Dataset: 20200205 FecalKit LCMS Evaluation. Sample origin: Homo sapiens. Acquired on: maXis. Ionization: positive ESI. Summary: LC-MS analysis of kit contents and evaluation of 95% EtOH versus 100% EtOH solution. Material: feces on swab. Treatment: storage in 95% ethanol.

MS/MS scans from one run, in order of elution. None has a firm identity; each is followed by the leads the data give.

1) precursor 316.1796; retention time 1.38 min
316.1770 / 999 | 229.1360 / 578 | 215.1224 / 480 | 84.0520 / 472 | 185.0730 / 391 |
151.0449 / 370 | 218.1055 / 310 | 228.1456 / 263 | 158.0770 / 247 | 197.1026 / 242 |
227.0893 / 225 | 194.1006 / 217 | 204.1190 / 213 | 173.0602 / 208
Unknown.

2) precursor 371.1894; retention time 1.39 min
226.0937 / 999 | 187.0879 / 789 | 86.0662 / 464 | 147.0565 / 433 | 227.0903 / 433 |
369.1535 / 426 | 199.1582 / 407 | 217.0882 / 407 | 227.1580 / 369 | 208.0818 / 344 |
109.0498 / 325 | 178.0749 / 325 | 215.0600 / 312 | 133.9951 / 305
Ion formula probably C22H27O5+. This scan alone may not settle the call.

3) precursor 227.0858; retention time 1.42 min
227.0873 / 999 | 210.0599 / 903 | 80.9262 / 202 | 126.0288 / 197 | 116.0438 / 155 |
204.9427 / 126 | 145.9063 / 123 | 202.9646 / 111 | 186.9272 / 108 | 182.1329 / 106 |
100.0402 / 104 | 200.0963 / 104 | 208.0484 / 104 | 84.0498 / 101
Low-mass fragments fit 100.0402 C4H6NO2+.

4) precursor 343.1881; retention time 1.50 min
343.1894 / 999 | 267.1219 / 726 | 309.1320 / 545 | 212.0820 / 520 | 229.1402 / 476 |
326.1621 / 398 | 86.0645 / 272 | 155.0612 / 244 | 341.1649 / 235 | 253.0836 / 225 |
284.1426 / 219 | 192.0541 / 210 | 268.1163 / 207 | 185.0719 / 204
Unknown.

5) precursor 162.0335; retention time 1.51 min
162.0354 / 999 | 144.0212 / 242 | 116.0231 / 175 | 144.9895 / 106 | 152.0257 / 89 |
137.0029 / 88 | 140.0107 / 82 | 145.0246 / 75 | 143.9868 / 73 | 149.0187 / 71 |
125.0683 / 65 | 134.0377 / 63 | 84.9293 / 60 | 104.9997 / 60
Precursor loses H2O to 144.0212, CO to 134.0377.

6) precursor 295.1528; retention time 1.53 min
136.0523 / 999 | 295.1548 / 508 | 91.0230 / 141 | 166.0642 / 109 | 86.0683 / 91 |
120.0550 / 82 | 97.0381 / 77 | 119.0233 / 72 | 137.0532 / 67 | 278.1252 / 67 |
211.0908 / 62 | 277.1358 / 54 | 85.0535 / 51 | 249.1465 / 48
Low-mass fragments fit 120.0550 C6H6N3+. Candidate ion formulas, none certain: C12H27N2O2S2+, score 0.16; C12H19N6O3+, score 0.15.

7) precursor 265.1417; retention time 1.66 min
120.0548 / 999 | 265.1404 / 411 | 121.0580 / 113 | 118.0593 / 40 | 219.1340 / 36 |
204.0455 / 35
Low-mass fragments fit 120.0548 C6H6N3+. Candidate ion formulas, none certain: C11H17N6O2+, score 0.45.

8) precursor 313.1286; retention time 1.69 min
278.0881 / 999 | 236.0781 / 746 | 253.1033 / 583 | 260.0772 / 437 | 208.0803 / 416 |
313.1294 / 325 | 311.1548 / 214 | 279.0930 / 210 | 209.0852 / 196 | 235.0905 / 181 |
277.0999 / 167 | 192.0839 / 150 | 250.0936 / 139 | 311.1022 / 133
Ion formula probably C15H21O7+. The call may need more than this one scan. Much of the strong signal is not assigned to this ion.

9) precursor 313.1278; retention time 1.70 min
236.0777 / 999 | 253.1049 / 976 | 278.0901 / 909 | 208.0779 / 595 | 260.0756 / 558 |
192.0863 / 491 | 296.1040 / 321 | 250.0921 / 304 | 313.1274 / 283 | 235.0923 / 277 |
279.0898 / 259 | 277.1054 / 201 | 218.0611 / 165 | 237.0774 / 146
Precursor loses H2O + NH3 to 278.0901, 2 H2O to 277.1054, C2H4O2 to 253.1049.

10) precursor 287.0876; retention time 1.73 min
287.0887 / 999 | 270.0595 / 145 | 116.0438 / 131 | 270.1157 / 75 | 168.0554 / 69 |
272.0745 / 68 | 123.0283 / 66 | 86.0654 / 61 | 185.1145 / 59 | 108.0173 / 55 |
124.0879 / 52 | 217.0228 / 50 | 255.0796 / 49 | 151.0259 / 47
Precursor loses NH3 to 270.0595.

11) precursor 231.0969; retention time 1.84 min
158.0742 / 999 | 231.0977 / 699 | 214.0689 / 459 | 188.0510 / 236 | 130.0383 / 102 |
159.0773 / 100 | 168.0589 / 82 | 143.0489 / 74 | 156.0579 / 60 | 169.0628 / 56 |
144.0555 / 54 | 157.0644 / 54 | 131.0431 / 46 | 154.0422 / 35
Precursor loses NH3 to 214.0689. Low-mass fragments fit 144.0555 C8H6N3+.

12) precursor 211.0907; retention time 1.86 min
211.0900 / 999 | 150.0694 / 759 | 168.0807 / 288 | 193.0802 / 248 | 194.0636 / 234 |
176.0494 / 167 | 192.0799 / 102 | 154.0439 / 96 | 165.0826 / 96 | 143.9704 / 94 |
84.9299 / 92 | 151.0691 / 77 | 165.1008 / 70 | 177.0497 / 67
Precursor loses NH3 to 194.0636, H2O to 193.0802, C2H4O2 to 151.0691.

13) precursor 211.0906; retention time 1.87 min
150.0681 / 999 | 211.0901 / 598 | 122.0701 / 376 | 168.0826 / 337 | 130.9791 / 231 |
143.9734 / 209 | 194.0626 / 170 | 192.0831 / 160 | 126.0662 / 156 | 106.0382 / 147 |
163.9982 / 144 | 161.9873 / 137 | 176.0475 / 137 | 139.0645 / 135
Precursor loses NH3 to 194.0626, HNCO to 168.0826.

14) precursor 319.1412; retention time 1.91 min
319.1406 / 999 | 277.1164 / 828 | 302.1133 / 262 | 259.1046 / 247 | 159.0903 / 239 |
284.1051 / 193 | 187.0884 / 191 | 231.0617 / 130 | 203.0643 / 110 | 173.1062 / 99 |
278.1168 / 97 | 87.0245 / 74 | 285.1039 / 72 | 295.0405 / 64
Ion formula probably C15H19N4O4+.

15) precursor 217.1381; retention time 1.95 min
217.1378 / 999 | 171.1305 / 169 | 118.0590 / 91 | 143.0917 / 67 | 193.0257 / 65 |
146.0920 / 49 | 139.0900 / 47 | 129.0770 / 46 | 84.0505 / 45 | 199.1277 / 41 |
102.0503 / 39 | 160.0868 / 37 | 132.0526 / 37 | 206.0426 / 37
Precursor loses CH2O2 to 171.1305, C6H6 to 139.0900.
